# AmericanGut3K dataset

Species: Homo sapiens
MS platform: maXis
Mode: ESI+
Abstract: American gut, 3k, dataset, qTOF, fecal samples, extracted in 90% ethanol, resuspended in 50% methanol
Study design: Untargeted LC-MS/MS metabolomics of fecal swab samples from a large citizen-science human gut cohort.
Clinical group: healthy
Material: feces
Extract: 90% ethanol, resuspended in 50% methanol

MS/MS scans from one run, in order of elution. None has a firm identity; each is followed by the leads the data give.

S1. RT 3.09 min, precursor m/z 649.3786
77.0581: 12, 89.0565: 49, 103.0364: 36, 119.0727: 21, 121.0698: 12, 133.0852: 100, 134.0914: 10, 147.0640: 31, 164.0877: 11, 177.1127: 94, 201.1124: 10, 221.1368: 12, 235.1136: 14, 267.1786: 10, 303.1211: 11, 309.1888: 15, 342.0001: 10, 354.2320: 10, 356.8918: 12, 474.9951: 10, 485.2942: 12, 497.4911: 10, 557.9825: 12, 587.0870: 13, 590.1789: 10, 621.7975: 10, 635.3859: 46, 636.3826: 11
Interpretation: Best ion formula, uncertain: C32H57O13+.

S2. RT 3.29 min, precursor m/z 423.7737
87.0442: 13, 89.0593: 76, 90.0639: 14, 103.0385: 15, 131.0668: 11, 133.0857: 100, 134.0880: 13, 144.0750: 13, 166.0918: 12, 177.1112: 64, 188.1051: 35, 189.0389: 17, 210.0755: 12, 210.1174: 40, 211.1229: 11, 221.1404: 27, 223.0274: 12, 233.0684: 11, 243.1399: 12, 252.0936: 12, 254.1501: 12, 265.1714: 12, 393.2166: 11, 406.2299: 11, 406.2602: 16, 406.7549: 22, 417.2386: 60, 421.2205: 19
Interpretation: By mass alone: 103.0385 C4H7O3+, 89.0593 C4H9O2+, 87.0442 C4H7O2+. Commonly read as 89.0593 (polyethylene glycol unit), though other structures fit. Formula: undetermined. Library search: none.

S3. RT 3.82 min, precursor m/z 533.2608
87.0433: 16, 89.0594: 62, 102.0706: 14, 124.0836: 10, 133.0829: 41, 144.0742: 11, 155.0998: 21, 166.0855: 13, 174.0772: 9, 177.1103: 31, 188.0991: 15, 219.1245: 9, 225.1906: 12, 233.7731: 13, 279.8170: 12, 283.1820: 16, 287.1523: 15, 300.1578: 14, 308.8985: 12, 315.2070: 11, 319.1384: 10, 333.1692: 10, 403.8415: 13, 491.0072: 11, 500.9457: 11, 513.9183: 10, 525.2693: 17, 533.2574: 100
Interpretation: By mass alone: 89.0594 C4H9O2+, 87.0433 C4H7O2+. Commonly read as 89.0594 (polyethylene glycol unit), though other structures fit. Formula: undetermined. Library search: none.

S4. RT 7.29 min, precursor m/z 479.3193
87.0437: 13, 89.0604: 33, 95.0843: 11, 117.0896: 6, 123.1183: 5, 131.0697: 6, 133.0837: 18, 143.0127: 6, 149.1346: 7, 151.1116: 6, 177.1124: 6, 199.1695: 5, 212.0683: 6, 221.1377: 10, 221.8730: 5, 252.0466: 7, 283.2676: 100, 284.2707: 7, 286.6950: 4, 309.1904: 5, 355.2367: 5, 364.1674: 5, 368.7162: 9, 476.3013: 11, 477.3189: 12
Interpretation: By mass alone: 89.0604 C4H9O2+, 87.0437 C4H7O2+. Commonly read as 89.0604 (polyethylene glycol unit), though other structures fit. Formula: undetermined. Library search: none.
